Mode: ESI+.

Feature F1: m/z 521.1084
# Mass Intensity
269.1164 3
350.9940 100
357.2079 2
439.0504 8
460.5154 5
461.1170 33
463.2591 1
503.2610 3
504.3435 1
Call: Tentative composition C20H21N6O9S+. Eluted at 2.8 min.
Possible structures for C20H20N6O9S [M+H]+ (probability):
- Latamoxef, COC1(NC(=O)C(C(=O)O)c2ccc(O)cc2)C(=O)N2C(C(=O)O)=C(CSc3nnnn3C)COC21 (0.46)
- none of these (0.54)
Peaks:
- 461.1170: C19H19N5O9+•
- 350.9940: C13H7N2O8S+

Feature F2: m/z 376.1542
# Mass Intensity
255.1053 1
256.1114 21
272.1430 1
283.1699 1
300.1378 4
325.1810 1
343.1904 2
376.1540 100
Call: Candidate ion formulas, none certain: C15H26N3O6S+, score 0.33. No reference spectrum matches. Eluted at 2.9 min.

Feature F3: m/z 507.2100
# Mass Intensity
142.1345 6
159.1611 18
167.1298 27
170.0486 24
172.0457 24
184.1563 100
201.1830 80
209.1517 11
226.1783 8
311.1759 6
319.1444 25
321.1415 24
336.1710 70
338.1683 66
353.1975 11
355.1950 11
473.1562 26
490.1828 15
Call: Mass differences fit NH3 to 490.1828. Fragments with one fitting formula: 159.1611 C7H19N4+. No formula scored well. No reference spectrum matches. Eluted at 3.1 min.

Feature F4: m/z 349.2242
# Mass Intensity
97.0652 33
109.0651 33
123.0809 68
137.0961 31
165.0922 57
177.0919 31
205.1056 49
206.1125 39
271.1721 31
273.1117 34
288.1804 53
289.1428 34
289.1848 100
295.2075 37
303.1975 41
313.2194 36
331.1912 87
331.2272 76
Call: Fragments with one fitting formula: 123.0809 C8H11O+, 109.0651 C7H9O+, 97.0652 C6H9O+. No formula scored well. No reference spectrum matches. Eluted at 3.4 min.

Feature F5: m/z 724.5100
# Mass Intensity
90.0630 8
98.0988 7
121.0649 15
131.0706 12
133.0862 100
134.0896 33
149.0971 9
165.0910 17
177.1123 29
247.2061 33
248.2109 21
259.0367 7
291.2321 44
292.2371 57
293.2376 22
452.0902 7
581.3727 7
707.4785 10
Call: Fragments with one fitting formula: 149.0971 C10H13O+, 133.0862 C6H13O3+, 131.0706 C6H11O3+, 121.0649 C8H9O+. Possible markers: 133.0862 (polyethylene glycol unit). No formula scored well. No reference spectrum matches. Eluted at 6.3 min.

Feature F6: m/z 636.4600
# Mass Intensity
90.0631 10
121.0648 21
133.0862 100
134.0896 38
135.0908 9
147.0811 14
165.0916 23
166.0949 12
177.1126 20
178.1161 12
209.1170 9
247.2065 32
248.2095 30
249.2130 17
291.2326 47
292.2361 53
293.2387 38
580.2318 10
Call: [M+NH4]+ of C33H60O10; probably Nonoxynol-9, CCCCCCCCCc1ccc(OCCOCCOCCOCCOCCOCCOCCOCCOCCO)cc1 or a near isomer. The selected precursor is its M+2 isotope peak. Eluted at 6.5 min.

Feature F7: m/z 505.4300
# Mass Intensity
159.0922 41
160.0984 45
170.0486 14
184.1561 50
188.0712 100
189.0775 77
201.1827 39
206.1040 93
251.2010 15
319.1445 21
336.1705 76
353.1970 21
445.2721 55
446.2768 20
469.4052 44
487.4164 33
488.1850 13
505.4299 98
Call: Fragments with one fitting formula: 159.0922 C10H11N2+. Possible markers: 159.0922 (tryptophan immonium). No formula scored well. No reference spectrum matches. Eluted at 7.7 min.

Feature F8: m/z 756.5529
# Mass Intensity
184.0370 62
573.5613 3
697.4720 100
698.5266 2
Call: Tentative composition C42H79NO8P+. Eluted at 17.4 min.

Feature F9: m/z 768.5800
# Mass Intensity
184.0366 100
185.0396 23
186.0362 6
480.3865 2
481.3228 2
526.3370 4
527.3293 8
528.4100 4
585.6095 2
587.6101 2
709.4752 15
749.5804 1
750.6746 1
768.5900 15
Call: Tentative composition C44H81NO7P+. The selected precursor is its M+2 isotope peak. Eluted at 19.5 min.

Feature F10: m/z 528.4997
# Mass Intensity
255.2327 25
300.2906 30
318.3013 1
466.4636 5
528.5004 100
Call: Tentative composition C32H66NO4+. Eluted at 19.8 min.
Possible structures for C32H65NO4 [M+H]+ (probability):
- CCCCCCCCCCCCCC(=O)OCCN(CCCCCCCCCCCC)CCOCCO (in silico) (0.10)
- none of these (0.90)
Peaks:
- 528.5004: C32H66NO4+ (precursor)
- 466.4636: C30H60NO2+ (loss of C2H6O2)
- 318.3013: C18H40NO3+
- 300.2906: C18H38NO2+
- 255.2327: C16H31O2+

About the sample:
Acquired on: LTQ Velos ETD
Method: LC-MS/MS lipidomics, positive mode
Run type: pooled QC
Project: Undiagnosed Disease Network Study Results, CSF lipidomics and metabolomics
